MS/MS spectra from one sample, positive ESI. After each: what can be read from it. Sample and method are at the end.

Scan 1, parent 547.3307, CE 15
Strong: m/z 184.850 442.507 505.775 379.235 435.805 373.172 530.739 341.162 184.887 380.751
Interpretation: Tentative composition C24H51O13+. A better scan would help confirm this. Much of the strong signal is not assigned to this ion. Elutes at 3.0 min.

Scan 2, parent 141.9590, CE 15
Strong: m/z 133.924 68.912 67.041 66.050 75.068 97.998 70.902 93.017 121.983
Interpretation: Likely inorganic or metal-containing ion. A better scan would help confirm this. (p = 0.72). Elutes at 2.0 min.

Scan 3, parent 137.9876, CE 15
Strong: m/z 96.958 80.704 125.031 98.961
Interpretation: Likely inorganic or metal-containing ion. A better scan would help confirm this. (p = 0.78). Elutes at 2.9 min.

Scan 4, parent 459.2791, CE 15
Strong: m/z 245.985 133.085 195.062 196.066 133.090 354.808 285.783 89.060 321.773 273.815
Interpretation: Tentative composition C20H43O11+. The call may need more than this one scan. Much of the strong signal is not assigned to this ion. Elutes at 2.3 min.

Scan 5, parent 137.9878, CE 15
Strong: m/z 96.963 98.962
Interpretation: Likely inorganic or metal-containing ion. A better scan would help confirm this. (p = 0.76). Elutes at 1.1 min.

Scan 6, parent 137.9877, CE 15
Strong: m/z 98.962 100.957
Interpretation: Likely inorganic or metal-containing ion. A better scan would help confirm this. (p = 0.78). Elutes at 1.6 min.

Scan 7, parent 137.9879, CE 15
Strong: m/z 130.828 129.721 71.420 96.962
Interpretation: Likely inorganic or metal-containing ion. A better scan would help confirm this. (p = 0.78). Elutes at 2.7 min.

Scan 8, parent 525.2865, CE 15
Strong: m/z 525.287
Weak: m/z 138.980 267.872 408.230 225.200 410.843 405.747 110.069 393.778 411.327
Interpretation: Tentative composition C22H46NaO12+. This ion alone may not settle the call. Elutes at 2.7 min.

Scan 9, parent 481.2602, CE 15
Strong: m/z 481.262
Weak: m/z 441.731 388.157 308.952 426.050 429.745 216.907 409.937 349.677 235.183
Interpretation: Tentative composition C20H42NaO11+. This ion alone may not settle the call. Elutes at 2.6 min.

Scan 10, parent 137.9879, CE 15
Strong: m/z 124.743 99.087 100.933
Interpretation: Likely inorganic or metal-containing ion. A better scan would help confirm this. (p = 0.76). Elutes at 1.4 min.

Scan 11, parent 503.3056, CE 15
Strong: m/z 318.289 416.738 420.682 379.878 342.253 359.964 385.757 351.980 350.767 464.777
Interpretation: Tentative composition C22H47O12+. A better scan would help confirm this. Much of the strong signal is not assigned to this ion. Elutes at 2.8 min.

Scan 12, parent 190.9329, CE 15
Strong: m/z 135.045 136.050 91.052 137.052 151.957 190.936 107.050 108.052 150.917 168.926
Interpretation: Likely inorganic or metal-containing ion. A better scan would help confirm this. (p = 0.78). Elutes at 2.8 min.

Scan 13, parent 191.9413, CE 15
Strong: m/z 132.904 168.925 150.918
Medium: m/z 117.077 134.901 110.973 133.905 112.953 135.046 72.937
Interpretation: Likely inorganic or metal-containing ion. A better scan would help confirm this. (p = 0.78). Elutes at 1.2 min.

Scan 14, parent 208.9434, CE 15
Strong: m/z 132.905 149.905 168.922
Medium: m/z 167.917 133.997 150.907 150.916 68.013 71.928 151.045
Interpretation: Likely inorganic or metal-containing ion. A better scan would help confirm this. (p = 0.78). Elutes at 2.9 min.

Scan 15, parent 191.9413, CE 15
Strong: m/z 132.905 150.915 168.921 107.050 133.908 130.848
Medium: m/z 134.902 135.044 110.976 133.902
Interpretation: Formula: undetermined. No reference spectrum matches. Elutes at 1.7 min.

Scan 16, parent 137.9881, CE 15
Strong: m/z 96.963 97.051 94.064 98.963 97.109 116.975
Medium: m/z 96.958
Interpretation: Likely inorganic or metal-containing ion. A better scan would help confirm this. (p = 0.78). Elutes at 1.2 min.

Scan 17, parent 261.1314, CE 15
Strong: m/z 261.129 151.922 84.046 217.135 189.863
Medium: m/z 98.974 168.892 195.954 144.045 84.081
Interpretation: Formula: undetermined. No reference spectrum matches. Elutes at 2.1 min.

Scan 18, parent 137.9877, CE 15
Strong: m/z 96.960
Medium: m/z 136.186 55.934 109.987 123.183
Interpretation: Likely inorganic or metal-containing ion. A better scan would help confirm this. (p = 0.78). Elutes at 3.1 min.

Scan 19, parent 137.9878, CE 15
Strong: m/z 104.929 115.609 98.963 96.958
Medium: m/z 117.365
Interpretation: Likely inorganic or metal-containing ion. A better scan would help confirm this. (p = 0.78). Elutes at 3.2 min.

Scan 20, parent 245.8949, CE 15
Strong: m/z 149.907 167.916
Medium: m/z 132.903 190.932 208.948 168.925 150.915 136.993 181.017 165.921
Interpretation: Likely inorganic or metal-containing ion. (p = 0.80). Elutes at 2.9 min.

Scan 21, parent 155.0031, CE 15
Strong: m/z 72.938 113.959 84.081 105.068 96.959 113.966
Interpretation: Likely inorganic or metal-containing ion. (p = 0.80). Elutes at 1.2 min.

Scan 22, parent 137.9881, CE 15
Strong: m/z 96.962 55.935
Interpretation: Likely inorganic or metal-containing ion. A better scan would help confirm this. (p = 0.78). Elutes at 2.6 min.

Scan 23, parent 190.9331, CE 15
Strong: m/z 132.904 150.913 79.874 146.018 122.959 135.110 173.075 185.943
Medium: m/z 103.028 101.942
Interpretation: Formula: undetermined. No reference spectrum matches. Elutes at 1.1 min.

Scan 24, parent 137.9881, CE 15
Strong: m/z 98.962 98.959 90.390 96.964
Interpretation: Likely inorganic or metal-containing ion. A better scan would help confirm this. (p = 0.78). Elutes at 1.5 min.

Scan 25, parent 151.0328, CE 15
Strong: m/z 151.033 [C7H7N2S+ (precursor)] 109.011 [C6H5S+ (loss of CH2N2)]
Medium: m/z 124.020 80.049 [C5H6N+ (loss of C2HNS)] 113.964 92.051 [C6H6N+ (loss of CHNS)] 108.056 118.054
Weak: m/z 65.039 [C5H5+ (loss of C2H2N2S)] 109.055
Interpretation: C7H7N2S+; most likely C7H6N2S as [M+H]+. No structure assigned. A better scan would help confirm this. (p = 0.82). Elutes at 2.3 min.
Possible structures for C7H6N2S [M+H]+ (probability): 2-Aminobenzothiazole, Nc1nc2ccccc2s1: 0.27 | 3H-thieno[2,3-b]pyridin-2-imine, N=C1Cc2cccnc2S1: 0.11 | 1,2-Benzisothiazol-3-amine, Nc1nsc2ccccc12: 0.03 | none of these: 0.59

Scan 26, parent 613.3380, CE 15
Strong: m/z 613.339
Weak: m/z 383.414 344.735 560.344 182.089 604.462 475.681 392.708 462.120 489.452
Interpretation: Tentative composition C26H54NaO14+. This ion alone may not settle the call. Elutes at 3.2 min.

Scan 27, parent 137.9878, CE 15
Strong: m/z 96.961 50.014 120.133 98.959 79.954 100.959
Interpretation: Likely inorganic or metal-containing ion. A better scan would help confirm this. (p = 0.78). Elutes at 2.8 min.

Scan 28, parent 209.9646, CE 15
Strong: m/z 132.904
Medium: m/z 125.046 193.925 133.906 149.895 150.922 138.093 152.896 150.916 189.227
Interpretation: Likely inorganic or metal-containing ion. A better scan would help confirm this. (p = 0.78). Elutes at 1.7 min.

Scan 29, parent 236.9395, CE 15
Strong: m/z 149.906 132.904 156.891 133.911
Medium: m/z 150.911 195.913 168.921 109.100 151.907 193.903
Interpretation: Likely inorganic or metal-containing ion. A better scan would help confirm this. (p = 0.78). Elutes at 3.2 min.

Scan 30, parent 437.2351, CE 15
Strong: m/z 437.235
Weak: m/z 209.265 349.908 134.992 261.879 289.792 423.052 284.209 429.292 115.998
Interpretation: Tentative composition C18H38NaO10+. This ion alone may not settle the call. Elutes at 2.5 min.

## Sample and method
Acquired on: Waters SYNAPT G2-S
